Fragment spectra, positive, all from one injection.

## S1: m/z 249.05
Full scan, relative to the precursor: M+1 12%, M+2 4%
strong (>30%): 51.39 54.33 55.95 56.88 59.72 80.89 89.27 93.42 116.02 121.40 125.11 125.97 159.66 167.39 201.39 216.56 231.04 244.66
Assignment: Tentative composition C11H9N2O5+. This spectrum alone may not be enough to confirm it. RT 3.6 min. Collision energy 15.

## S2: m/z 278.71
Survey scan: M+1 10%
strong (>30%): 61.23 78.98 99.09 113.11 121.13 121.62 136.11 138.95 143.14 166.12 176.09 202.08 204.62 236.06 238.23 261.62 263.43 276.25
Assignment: Reads as multiply charged ion. Another ion of the same compound would help confirm this. RT 11.3 min. Collision energy 15.

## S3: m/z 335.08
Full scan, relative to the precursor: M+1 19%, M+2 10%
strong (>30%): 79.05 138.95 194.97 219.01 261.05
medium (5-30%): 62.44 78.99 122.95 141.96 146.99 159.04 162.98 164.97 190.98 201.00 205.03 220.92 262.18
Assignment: Tentative composition C19H15N2O2S+. This spectrum alone may not be enough to confirm it. RT 15.9 min. Collision energy 15.

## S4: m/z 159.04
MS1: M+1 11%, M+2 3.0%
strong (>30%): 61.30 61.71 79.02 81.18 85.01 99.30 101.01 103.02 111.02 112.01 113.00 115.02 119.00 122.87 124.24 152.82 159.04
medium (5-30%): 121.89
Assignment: Tentative composition C10H7O2+. This spectrum alone may not be enough to confirm it. RT 12.0 min. Collision energy 15.

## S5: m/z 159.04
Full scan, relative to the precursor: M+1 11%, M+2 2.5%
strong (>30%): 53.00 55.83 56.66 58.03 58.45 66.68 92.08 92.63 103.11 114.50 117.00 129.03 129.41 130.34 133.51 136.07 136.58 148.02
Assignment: Tentative composition C10H7O2+. This spectrum alone may not be enough to confirm it. RT 23.3 min. Collision energy 15.

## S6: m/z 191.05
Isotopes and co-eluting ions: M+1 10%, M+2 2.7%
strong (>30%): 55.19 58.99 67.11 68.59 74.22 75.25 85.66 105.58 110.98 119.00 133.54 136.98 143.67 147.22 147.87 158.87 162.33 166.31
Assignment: Tentative composition C7H11O6+. This spectrum alone may not be enough to confirm it. RT 3.1 min. Collision energy 15.

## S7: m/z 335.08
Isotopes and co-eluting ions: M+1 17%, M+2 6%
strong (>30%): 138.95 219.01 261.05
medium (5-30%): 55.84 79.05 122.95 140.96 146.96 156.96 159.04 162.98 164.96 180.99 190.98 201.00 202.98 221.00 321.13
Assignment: Tentative composition C19H15N2O2S+. This spectrum alone may not be enough to confirm it. RT 17.7 min. Collision energy 15.

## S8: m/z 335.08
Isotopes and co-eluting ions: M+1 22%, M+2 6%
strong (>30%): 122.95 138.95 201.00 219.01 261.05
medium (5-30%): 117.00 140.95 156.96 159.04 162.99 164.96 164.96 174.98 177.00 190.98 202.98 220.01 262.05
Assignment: Tentative composition C19H15N2O2S+. This spectrum alone may not be enough to confirm it. RT 19.7 min. Collision energy 15.

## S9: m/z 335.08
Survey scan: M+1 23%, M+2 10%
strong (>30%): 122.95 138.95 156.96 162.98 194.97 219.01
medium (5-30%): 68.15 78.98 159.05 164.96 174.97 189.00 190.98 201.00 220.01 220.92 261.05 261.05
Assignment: Tentative composition C19H15N2O2S+. This spectrum alone may not be enough to confirm it. RT 10.2 min. Collision energy 15.

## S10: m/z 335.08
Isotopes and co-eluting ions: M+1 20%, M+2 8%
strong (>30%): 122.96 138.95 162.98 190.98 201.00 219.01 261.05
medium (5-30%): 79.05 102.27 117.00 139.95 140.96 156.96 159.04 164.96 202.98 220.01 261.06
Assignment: Tentative composition C19H15N2O2S+. This spectrum alone may not be enough to confirm it. RT 19.0 min. Collision energy 15.

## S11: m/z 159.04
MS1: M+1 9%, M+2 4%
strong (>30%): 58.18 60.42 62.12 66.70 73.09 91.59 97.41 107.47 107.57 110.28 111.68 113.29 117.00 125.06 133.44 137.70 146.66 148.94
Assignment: Tentative composition C10H7O2+. This spectrum alone may not be enough to confirm it. RT 21.4 min. Collision energy 15.

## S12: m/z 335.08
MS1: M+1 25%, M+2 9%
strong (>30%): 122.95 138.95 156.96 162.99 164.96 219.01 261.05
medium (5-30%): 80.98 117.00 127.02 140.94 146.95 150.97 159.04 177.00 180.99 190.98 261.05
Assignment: Tentative composition C19H15N2O2S+. This spectrum alone may not be enough to confirm it. RT 13.5 min. Collision energy 15.

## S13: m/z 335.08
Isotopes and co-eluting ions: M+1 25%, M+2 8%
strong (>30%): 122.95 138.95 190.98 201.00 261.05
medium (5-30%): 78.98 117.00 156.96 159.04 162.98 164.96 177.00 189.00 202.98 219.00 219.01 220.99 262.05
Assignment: Tentative composition C19H15N2O2S+. This spectrum alone may not be enough to confirm it. RT 18.0 min. Collision energy 15.

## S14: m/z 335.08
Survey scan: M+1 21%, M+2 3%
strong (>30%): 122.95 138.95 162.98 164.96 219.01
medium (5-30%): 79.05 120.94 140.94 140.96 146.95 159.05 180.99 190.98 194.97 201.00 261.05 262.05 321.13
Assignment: Tentative composition C19H15N2O2S+. This spectrum alone may not be enough to confirm it. RT 12.8 min. Collision energy 15.

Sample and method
Instrument: Waters SYNAPT G2-S
